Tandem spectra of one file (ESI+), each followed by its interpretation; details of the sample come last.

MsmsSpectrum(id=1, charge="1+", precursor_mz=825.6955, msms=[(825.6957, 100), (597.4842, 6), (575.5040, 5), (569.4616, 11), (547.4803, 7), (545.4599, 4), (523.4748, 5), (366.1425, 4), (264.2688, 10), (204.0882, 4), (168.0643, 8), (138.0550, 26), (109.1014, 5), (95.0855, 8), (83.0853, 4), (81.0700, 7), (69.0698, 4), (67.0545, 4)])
Best ion formula, uncertain: C51H94NaO6+. This scan alone may not settle the call. Observed at 17.1 min. Collision energy 32.

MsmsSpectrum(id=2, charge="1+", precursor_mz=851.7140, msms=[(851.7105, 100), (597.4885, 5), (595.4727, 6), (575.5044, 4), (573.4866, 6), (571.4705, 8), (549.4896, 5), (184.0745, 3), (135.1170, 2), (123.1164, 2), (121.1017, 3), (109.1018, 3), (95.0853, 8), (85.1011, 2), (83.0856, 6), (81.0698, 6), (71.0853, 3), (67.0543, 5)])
Small ions: 135.1170 C10H15+, 123.1164 C9H15+, 121.1017 C9H13+, 109.1018 C8H13+, 95.0853 C7H11+, 85.1011 C6H13+, 83.0856 C6H11+, 81.0698 C6H9+, 71.0853 C5H11+, 67.0543 C5H7+. Observed at 17.1 min. Collision energy 32.

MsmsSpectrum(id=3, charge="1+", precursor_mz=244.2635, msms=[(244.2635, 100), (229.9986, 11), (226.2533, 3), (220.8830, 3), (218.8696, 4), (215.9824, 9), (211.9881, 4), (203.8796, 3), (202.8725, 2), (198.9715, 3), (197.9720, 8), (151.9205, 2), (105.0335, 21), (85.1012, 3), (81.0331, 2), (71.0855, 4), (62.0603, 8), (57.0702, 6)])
Ion C15H34NO+, likely [M+H]+ of C15H33NO; structure open. Observed at 17.1 min. Collision energy 32.

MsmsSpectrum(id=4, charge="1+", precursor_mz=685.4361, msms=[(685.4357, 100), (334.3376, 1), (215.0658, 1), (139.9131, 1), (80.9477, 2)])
The ion is C42H63NaO4P+. Another ion of the same compound would help confirm this. Observed at 17.1 min. Collision energy 32.

MsmsSpectrum(id=5, charge="1+", precursor_mz=253.1408, msms=[(253.1418, 100, "C12H22NaO4+ (precursor)"), (228.8941, 9), (221.1166, 8), (211.8834, 7), (210.8843, 16), (197.1171, 60, "C11H17O3+ (CH5NaO lost)"), (179.1065, 7, "C11H15O2+ (CH7NaO2 lost)"), (175.0057, 9), (141.0548, 21, "C7H9O3+"), (109.1017, 4, "C8H13+"), (98.9843, 22), (95.0856, 4, "C7H11+"), (92.9478, 5), (87.0806, 32, "C5H11O+"), (75.9357, 4), (74.9377, 19), (57.9352, 6), (57.0702, 8, "C4H9+")])
Best ion formula, uncertain: C12H22NaO4+. The call may need more than this one scan. (p = 0.66) The spectrum may be mixed. Observed at 17.1 min. Collision energy 32.

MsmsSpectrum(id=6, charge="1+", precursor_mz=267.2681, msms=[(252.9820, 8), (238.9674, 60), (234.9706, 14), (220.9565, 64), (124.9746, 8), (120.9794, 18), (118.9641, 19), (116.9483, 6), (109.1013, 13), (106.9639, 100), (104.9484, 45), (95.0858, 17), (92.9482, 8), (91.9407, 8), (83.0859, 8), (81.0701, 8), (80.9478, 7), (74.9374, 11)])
Best ion formula, uncertain: C18H35O+. Much of the strong signal is not assigned to this ion. The spectrum may be mixed. Observed at 17.1 min. Collision energy 32.

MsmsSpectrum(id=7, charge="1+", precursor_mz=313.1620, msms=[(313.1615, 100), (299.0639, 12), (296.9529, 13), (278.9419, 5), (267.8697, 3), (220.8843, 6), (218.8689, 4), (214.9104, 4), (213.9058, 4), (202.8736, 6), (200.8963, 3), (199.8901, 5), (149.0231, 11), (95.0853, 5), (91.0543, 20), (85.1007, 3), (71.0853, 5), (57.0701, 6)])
Small ions: 95.0853 C7H11+, 91.0543 C7H7+, 85.1007 C6H13+, 71.0853 C5H11+, 57.0701 C4H9+. The spectrum may be mixed. Observed at 17.1 min. Collision energy 32.

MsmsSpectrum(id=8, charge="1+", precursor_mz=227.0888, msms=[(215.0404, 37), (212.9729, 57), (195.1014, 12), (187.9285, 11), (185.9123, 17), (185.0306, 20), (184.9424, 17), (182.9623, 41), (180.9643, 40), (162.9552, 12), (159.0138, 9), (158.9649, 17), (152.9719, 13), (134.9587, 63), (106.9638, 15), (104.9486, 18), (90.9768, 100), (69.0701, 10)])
Likely inorganic or metal-containing ion. (p = 0.80) The spectrum may be mixed. Observed at 17.1 min. Collision energy 32.

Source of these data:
Sample origin: Homo sapiens
Mass spectrometer: Thermo Q Exactive HF-X Orbitrap
Sample: material: seminal plasma; clinical group: low semen quality; birth outcome: Not-live birth; chromatography: Reversed phase; Acquity UPLC HSS T3 C18 (100 x 2.1mm, 1.8um); seminal quality: LSQ
Project: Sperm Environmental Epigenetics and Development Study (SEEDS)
